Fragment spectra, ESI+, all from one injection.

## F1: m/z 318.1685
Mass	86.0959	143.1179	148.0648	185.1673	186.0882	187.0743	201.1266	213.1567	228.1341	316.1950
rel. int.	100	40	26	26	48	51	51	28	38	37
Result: C13H24N3O6+; most likely C13H23N3O6 as [M+H]+. No structure assigned. A better scan would help confirm this. It comes off at 100 s.
Peaks:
  m/z 86.0959 C5H12N+
  m/z 143.1179 C7H15N2O+
  m/z 185.1673 C10H21N2O+
  m/z 186.0882 C7H12N3O3+
  m/z 228.1341 C10H18N3O3+

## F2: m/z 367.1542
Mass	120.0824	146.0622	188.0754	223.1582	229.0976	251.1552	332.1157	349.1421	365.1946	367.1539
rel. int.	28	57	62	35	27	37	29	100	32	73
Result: C17H23N2O7+; most likely C17H22N2O7 as [M+H]+. No structure assigned. A better scan would help confirm this. It comes off at 108 s.
Peaks:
  m/z 120.0824 C8H10N+
  m/z 146.0622 C9H8NO+
  m/z 229.0976 C13H13N2O2+
  m/z 332.1157 C17H18NO6+
  m/z 349.1421 C17H21N2O6+
  m/z 367.1539 C17H23N2O7+ precursor
Ranked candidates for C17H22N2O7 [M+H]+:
  1-beta-D-Glucopyranosyl-L-tryptophan, NC(Cc1cn(C2OC(CO)C(O)C(O)C2O)c2ccccc12)C(=O)O (0.30)
  something else (0.70)

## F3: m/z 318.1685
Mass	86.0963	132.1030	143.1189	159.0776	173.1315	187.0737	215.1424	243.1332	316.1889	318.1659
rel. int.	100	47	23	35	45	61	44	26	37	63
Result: C13H24N3O6+; most likely C13H23N3O6 as [M+H]+. No structure assigned. It comes off at 104 s.
Peaks:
  m/z 86.0963 C5H12N+
  m/z 132.1030 C6H14NO2+
  m/z 143.1189 C7H15N2O+
  m/z 159.0776 C6H11N2O3+
  m/z 187.0737 C7H11N2O4+
  m/z 243.1332 C11H19N2O4+
  m/z 318.1659 C13H24N3O6+ precursor
Ranked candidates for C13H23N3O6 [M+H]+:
  Gly-Glu-Leu, CC(C)CC(NC(=O)C(CCC(=O)O)NC(=O)CN)C(=O)O (0.14)
  Glu-Gly-Leu, CC(C)CC(NC(=O)CNC(=O)C(N)CCC(=O)O)C(=O)O (0.09)
  Gly-Glu-Ile, CCC(C)C(NC(=O)C(CCC(=O)O)NC(=O)CN)C(=O)O (0.05)
  Glu-Gly-Ile, CCC(C)C(NC(=O)CNC(=O)C(N)CCC(=O)O)C(=O)O (0.04)
  CC(C)CC(NC(=O)CCC(N)C(=O)NCC(=O)O)C(=O)O (in silico) (0.03)
  something else (0.65)

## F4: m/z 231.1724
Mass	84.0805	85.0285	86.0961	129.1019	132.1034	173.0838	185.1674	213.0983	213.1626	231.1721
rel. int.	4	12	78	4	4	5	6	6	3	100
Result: C11H23N2O3+; most likely C11H22N2O3 as [M+H]+. No structure assigned. Likely class: Carboxylic acids and derivatives. It comes off at 105 s.
Peaks:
  m/z 84.0805 C5H10N+
  m/z 85.0285 C4H5O2+
  m/z 86.0961 C5H12N+
  m/z 129.1019 C6H13N2O+
  m/z 132.1034 C6H14NO2+
  m/z 185.1674 C10H21N2O+
  m/z 213.1626 C11H21N2O2+
  m/z 231.1721 C11H23N2O3+ precursor
Ranked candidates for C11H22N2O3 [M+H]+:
  CCCCNCC(=O)NC(C(=O)O)C(C)C (0.06)
  Leucylvaline, CC(C)CC(N)C(=O)NC(C(=O)O)C(C)C (0.04)
  something else (0.90)

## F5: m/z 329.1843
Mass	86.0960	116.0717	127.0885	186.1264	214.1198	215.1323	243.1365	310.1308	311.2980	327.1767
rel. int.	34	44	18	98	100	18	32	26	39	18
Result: C14H25N4O5+; most likely C14H24N4O5 as [M+H]+. No structure assigned. It comes off at 106 s.
Peaks:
  m/z 86.0960 C5H12N+
  m/z 116.0717 C5H10NO2+
  m/z 127.0885 C6H11N2O+
  m/z 214.1198 C9H16N3O3+
  m/z 243.1365 C11H19N2O4+
Ranked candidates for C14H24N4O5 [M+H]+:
  Asn-Val-Pro, CC(C)C(NC(=O)C(N)CC(N)=O)C(=O)N1CCCC1C(=O)O (0.19)
  something else (0.81)

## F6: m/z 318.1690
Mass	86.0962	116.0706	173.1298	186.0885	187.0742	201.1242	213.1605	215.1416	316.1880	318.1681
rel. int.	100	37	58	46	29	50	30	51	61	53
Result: C13H24N3O6+; most likely C13H23N3O6 as [M+H]+. No structure assigned. A better scan would help confirm this. It comes off at 102 s.
Peaks:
  m/z 86.0962 C5H12N+
  m/z 116.0706 C5H10NO2+
  m/z 173.1298 C8H17N2O2+
  m/z 186.0885 C7H12N3O3+
  m/z 201.1242 C9H17N2O3+
  m/z 213.1605 C11H21N2O2+
  m/z 215.1416 C10H19N2O3+
  m/z 318.1681 C13H24N3O6+ precursor

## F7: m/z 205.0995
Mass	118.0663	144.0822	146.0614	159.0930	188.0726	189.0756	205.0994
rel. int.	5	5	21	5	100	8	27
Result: [M+H]+ of C11H12N2O2, probably Tryptophan, NC(Cc1c[nH]c2ccccc12)C(=O)O. Likely class: Indoles and derivatives. It comes off at 103 s.
Peaks:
  m/z 118.0663 C8H8N+ from *c1c[nH]c2ccccc12
  m/z 144.0822 C10H10N+
  m/z 146.0614 C9H8NO+
  m/z 159.0930 C10H11N2+ tryptophan immonium
  m/z 188.0726 C11H10NO2+
  m/z 205.0994 C11H13N2O2+ precursor
Ranked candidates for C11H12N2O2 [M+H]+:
  Tryptophan, NC(Cc1c[nH]c2ccccc12)C(=O)O (0.84)
  something else (0.16)

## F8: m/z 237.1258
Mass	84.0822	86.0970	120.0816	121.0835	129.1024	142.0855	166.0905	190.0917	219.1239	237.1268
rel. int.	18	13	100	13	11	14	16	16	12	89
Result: Tentative composition C12H17N2O3+. It comes off at 103 s.
Peaks:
  m/z 84.0822 C5H10N+
  m/z 86.0970 C5H12N+
  m/z 120.0816 C8H10N+
  m/z 129.1024 C6H13N2O+
  m/z 237.1268 C12H17N2O3+ precursor
Ranked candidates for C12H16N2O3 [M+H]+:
  Ala-phe, CC(N)C(=O)NC(Cc1ccccc1)C(=O)O (0.16)
  something else (0.84)

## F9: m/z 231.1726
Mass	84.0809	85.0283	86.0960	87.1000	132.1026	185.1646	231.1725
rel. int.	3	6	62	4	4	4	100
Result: C11H23N2O3+; most likely C11H22N2O3 as [M+H]+. No structure assigned. Likely class: Carboxylic acids and derivatives. It comes off at 106 s.
Peaks:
  m/z 84.0809 C5H10N+
  m/z 85.0283 C4H5O2+
  m/z 86.0960 C5H12N+
  m/z 132.1026 C6H14NO2+
  m/z 185.1646 C10H21N2O+
  m/z 231.1725 C11H23N2O3+ precursor
Ranked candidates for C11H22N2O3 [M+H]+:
  CCCCNCC(=O)NC(C(=O)O)C(C)C (0.30)
  Leucylvaline, CC(C)CC(N)C(=O)NC(C(=O)O)C(C)C (0.12)
  H-Ile-Val-OH, CCC(C)C(N)C(=O)NC(C(=O)O)C(C)C (0.07)
  Valylleucine, CC(C)CC(NC(=O)C(N)C(C)C)C(=O)O (0.04)
  something else (0.47)

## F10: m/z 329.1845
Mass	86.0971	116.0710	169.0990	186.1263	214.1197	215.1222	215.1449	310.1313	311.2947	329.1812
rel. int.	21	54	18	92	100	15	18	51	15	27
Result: [M+H]+ of C14H24N4O5; a weak lead is Asn-Val-Pro, CC(C)C(NC(=O)C(N)CC(N)=O)C(=O)N1CCCC1C(=O)O or something close to it. It comes off at 103 s.
Peaks:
  m/z 86.0971 C5H12N+
  m/z 116.0710 C5H10NO2+
  m/z 169.0990 C8H13N2O2+
  m/z 214.1197 C9H16N3O3+
  m/z 329.1812 C14H25N4O5+ precursor
Ranked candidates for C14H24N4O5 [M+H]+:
  Asn-Val-Pro, CC(C)C(NC(=O)C(N)CC(N)=O)C(=O)N1CCCC1C(=O)O (0.43)
  something else (0.57)

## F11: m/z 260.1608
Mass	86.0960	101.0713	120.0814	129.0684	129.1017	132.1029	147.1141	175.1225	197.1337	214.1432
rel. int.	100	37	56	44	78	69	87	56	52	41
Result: Tentative formulas, best first: C11H22N3O4+ (66% of fragment height). If right, neutral C11H21N3O4, [M+H]+. If C11H22N3O4+: assigned ions: 147.1141 C6H15N2O2+, 132.1029 C6H14NO2+, 129.1017 C6H13N2O+, 120.0814 C8H10N+, 101.0713 C4H9N2O+, 86.0960 C5H12N+. It comes off at 105 s.

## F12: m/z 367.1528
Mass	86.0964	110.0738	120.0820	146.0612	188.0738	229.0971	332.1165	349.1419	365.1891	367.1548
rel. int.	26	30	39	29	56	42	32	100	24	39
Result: C17H23N2O7+; most likely C17H22N2O7 as [M+H]+. No structure assigned. A better scan would help confirm this. It comes off at 106 s.
Peaks:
  m/z 86.0964 C5H12N+
  m/z 120.0820 C8H10N+
  m/z 146.0612 C9H8NO+
  m/z 229.0971 C13H13N2O2+
  m/z 332.1165 C17H18NO6+
  m/z 349.1419 C17H21N2O6+
  m/z 367.1548 C17H23N2O7+ precursor
Ranked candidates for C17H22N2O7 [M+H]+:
  1-beta-D-Glucopyranosyl-L-tryptophan, NC(Cc1cn(C2OC(CO)C(O)C(O)C2O)c2ccccc12)C(=O)O (0.30)
  something else (0.70)

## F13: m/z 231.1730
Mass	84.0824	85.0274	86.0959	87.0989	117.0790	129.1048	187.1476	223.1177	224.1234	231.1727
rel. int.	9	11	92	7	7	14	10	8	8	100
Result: C11H23N2O3+; most likely C11H22N2O3 as [M+H]+. No structure assigned. Likely class: Carboxylic acids and derivatives. It comes off at 101 s.
Peaks:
  m/z 84.0824 C5H10N+
  m/z 86.0959 C5H12N+
  m/z 231.1727 C11H23N2O3+ precursor

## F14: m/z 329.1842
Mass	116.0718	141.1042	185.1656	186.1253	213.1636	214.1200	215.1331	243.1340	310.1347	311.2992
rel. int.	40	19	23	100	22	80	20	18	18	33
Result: C14H25N4O5+; most likely C14H24N4O5 as [M+H]+. No structure assigned. It comes off at 107 s.
Peaks:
  m/z 116.0718 C5H10NO2+
  m/z 141.1042 C7H13N2O+
  m/z 185.1656 C10H21N2O+
  m/z 186.1253 C8H16N3O2+
  m/z 214.1200 C9H16N3O3+
  m/z 243.1340 C11H19N2O4+
Ranked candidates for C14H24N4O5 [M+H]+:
  Asn-Val-Pro, CC(C)C(NC(=O)C(N)CC(N)=O)C(=O)N1CCCC1C(=O)O (0.19)
  something else (0.81)

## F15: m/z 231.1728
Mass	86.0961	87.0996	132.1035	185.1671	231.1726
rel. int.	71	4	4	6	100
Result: C11H23N2O3+; most likely C11H22N2O3 as [M+H]+. No structure assigned. Likely class: Carboxylic acids and derivatives. It comes off at 107 s.
Peaks:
  m/z 86.0961 C5H12N+
  m/z 132.1035 C6H14NO2+
  m/z 185.1671 C10H21N2O+
  m/z 231.1726 C11H23N2O3+ precursor
Ranked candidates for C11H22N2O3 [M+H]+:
  CCCCNCC(=O)NC(C(=O)O)C(C)C (0.30)
  Leucylvaline, CC(C)CC(N)C(=O)NC(C(=O)O)C(C)C (0.12)
  H-Ile-Val-OH, CCC(C)C(N)C(=O)NC(C(=O)O)C(C)C (0.07)
  Valylleucine, CC(C)CC(NC(=O)C(N)C(C)C)C(=O)O (0.04)
  something else (0.47)

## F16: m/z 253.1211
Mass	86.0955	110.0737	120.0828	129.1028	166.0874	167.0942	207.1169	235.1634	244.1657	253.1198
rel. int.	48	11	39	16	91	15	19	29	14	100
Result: [M+H]+ of C12H16N2O4; a weak lead is Ser-phe, NC(CO)C(=O)NC(Cc1ccccc1)C(=O)O or something close to it. Likely class: Carboxylic acids and derivatives. It comes off at 106 s.
Peaks:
  m/z 86.0955 C5H12N+
  m/z 120.0828 C8H10N+
  m/z 129.1028 C6H13N2O+
  m/z 166.0874 C9H12NO2+
  m/z 253.1198 C12H17N2O4+ precursor
Ranked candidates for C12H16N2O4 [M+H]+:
  Ser-phe, NC(CO)C(=O)NC(Cc1ccccc1)C(=O)O (0.70)
  something else (0.30)

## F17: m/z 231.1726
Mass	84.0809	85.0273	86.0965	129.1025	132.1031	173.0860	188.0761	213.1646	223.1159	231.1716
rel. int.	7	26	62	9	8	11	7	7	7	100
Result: C11H23N2O3+; most likely C11H22N2O3 as [M+H]+. No structure assigned. Likely class: Carboxylic acids and derivatives. It comes off at 103 s.
Peaks:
  m/z 84.0809 C5H10N+
  m/z 86.0965 C5H12N+
  m/z 129.1025 C6H13N2O+
  m/z 132.1031 C6H14NO2+
  m/z 231.1716 C11H23N2O3+ precursor

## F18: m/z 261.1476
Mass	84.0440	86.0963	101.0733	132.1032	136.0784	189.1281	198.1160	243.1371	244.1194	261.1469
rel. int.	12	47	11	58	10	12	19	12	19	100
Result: [M+H]+ of C11H20N2O5; a weak lead is gamma-Glutamylleucine, CC(C)CC(NC(=O)CCC(N)C(=O)O)C(=O)O or something close to it. Likely class: Carboxylic acids and derivatives. It comes off at 108 s.
Peaks:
  m/z 84.0440 C4H6NO+
  m/z 86.0963 C5H12N+
  m/z 132.1032 C6H14NO2+
  m/z 243.1371 C11H19N2O4+
  m/z 244.1194 C11H18NO5+
  m/z 261.1469 C11H21N2O5+ precursor
Ranked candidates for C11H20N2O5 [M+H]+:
  gamma-Glutamylleucine, CC(C)CC(NC(=O)CCC(N)C(=O)O)C(=O)O (0.52)
  gamma-Glu-Ile, CCC(C)C(NC(=O)CCC(N)C(=O)O)C(=O)O (0.14)
  something else (0.34)

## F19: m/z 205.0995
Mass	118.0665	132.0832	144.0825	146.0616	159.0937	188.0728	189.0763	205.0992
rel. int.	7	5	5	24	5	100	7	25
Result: [M+H]+ of C11H12N2O2, probably Tryptophan, NC(Cc1c[nH]c2ccccc12)C(=O)O. Likely class: Indoles and derivatives. It comes off at 101 s.
Peaks:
  m/z 118.0665 C8H8N+ from *c1c[nH]c2ccccc12
  m/z 144.0825 C10H10N+
  m/z 146.0616 C9H8NO+
  m/z 159.0937 C10H11N2+ tryptophan immonium
  m/z 188.0728 C11H10NO2+
  m/z 205.0992 C11H13N2O2+ precursor
Ranked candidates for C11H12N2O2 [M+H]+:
  Tryptophan, NC(Cc1c[nH]c2ccccc12)C(=O)O (0.84)
  something else (0.16)

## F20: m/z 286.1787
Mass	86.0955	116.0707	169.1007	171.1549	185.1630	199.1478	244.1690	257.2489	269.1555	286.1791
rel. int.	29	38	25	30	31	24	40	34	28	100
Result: Tentative composition C13H24N3O4+. A better scan would help confirm this. It comes off at 103 s.

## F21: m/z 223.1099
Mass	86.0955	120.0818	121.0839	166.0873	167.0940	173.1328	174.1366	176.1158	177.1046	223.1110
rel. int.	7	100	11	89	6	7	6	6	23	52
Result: Likely Glycyl-phenylalanine, NCC(=O)NC(Cc1ccccc1)C(=O)O or a close isomer (C11H14N2O3, [M+H]+). Likely class: Carboxylic acids and derivatives. It comes off at 106 s.
Peaks:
  m/z 86.0955 C5H12N+
  m/z 120.0818 C8H10N+
  m/z 166.0873 C9H12NO2+
  m/z 177.1046 C10H13N2O+
  m/z 223.1110 C11H15N2O3+ precursor
Ranked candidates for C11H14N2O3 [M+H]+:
  Glycyl-phenylalanine, NCC(=O)NC(Cc1ccccc1)C(=O)O (0.89)
  something else (0.11)

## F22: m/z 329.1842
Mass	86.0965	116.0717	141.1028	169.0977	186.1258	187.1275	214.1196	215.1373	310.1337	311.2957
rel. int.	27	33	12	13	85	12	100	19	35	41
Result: [M+H]+ of C14H24N4O5; a weak lead is Asn-Val-Pro, CC(C)C(NC(=O)C(N)CC(N)=O)C(=O)N1CCCC1C(=O)O or something close to it. It comes off at 104 s.
Peaks:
  m/z 86.0965 C5H12N+
  m/z 116.0717 C5H10NO2+
  m/z 141.1028 C7H13N2O+
  m/z 169.0977 C8H13N2O2+
  m/z 214.1196 C9H16N3O3+
Ranked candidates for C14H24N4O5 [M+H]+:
  Asn-Val-Pro, CC(C)C(NC(=O)C(N)CC(N)=O)C(=O)N1CCCC1C(=O)O (0.43)
  something else (0.57)

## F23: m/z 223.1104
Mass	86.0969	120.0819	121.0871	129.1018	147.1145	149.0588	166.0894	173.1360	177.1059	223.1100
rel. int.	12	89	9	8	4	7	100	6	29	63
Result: Ion formula C11H15N2O3+; adduct and structure open. A better scan would help confirm this. It comes off at 108 s.

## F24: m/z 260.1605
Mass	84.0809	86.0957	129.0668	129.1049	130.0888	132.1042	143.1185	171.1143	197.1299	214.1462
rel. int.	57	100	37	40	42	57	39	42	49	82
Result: By mass alone: 86.0957 C5H12N+, 84.0809 C5H10N+. Often a marker: 86.0957 (leucine or isoleucine immonium), 84.0809 (lysine or pipecolate immonium); isomers are possible. It comes off at 104 s.

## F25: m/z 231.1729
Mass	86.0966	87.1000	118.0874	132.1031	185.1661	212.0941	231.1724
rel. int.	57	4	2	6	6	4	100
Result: C11H23N2O3+; most likely C11H22N2O3 as [M+H]+. No structure assigned. Likely class: Carboxylic acids and derivatives. It comes off at 108 s.
Peaks:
  m/z 86.0966 C5H12N+
  m/z 118.0874 C5H12NO2+
  m/z 132.1031 C6H14NO2+
  m/z 185.1661 C10H21N2O+
  m/z 231.1724 C11H23N2O3+ precursor
Ranked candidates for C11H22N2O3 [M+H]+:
  CCCCNCC(=O)NC(C(=O)O)C(C)C (0.30)
  Leucylvaline, CC(C)CC(N)C(=O)NC(C(=O)O)C(C)C (0.12)
  H-Ile-Val-OH, CCC(C)C(N)C(=O)NC(C(=O)O)C(C)C (0.07)
  Valylleucine, CC(C)CC(NC(=O)C(N)C(C)C)C(=O)O (0.04)
  something else (0.47)

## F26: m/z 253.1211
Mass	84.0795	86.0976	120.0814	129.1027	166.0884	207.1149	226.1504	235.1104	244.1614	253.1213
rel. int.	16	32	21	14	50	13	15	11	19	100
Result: Ion formula C12H17N2O4+; adduct and structure open. A better scan would help confirm this. It comes off at 107 s.

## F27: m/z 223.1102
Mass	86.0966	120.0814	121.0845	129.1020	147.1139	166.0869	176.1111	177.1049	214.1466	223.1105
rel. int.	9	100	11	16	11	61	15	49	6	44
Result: Likely Glycyl-phenylalanine, NCC(=O)NC(Cc1ccccc1)C(=O)O or a close isomer (C11H14N2O3, [M+H]+). Likely class: Carboxylic acids and derivatives. A better scan would help confirm this. It comes off at 105 s.
Peaks:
  m/z 86.0966 C5H12N+
  m/z 120.0814 C8H10N+
  m/z 166.0869 C9H12NO2+
  m/z 223.1105 C11H15N2O3+ precursor
Ranked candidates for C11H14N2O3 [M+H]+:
  Glycyl-phenylalanine, NCC(=O)NC(Cc1ccccc1)C(=O)O (0.87)
  something else (0.13)

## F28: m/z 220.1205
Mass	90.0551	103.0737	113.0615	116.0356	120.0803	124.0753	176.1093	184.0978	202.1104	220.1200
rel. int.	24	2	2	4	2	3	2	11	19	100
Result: [M+H]+ of C9H17NO5, probably pantothenic acid, CC(C)(CO)C(O)C(=O)NCCC(=O)O. Likely class: Organooxygen compounds. It comes off at 101 s.
Peaks:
  m/z 90.0551 C3H8NO2+
  m/z 113.0615 C6H9O2+
  m/z 116.0356 C4H6NO3+ from *C(=O)NCCC(=O)O
  m/z 120.0803 C8H10N+
  m/z 124.0753 C7H10NO+
  m/z 184.0978 C9H14NO3+
  m/z 220.1200 C9H18NO5+ precursor
Ranked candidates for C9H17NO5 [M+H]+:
  pantothenic acid, CC(C)(CO)C(O)C(=O)NCCC(=O)O (0.89)
  something else (0.11)

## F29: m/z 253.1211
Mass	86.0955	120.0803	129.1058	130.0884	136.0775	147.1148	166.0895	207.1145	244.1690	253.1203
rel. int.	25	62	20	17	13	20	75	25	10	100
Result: Ion formula C12H17N2O4+; adduct and structure open. A better scan would help confirm this. It comes off at 104 s.

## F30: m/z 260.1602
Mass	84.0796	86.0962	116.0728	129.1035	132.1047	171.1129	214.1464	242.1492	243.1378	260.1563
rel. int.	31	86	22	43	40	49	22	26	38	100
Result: Tentative formulas, best first: C11H22N3O4+ (65% of fragment height). If right, neutral C11H21N3O4, [M+H]+. If C11H22N3O4+: peaks explained: 242.1492 C11H20N3O3+, 171.1129 C8H15N2O2+, 129.1035 C6H13N2O+, 86.0962 C5H12N+. Neutral losses: H2O to 242.1492. It comes off at 103 s.

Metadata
Source: Mus musculus
MS platform: maXis
Preparation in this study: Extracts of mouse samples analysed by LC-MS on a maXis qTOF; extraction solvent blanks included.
Model: MUP-uPA
Genotype: Cd8a knockout
Data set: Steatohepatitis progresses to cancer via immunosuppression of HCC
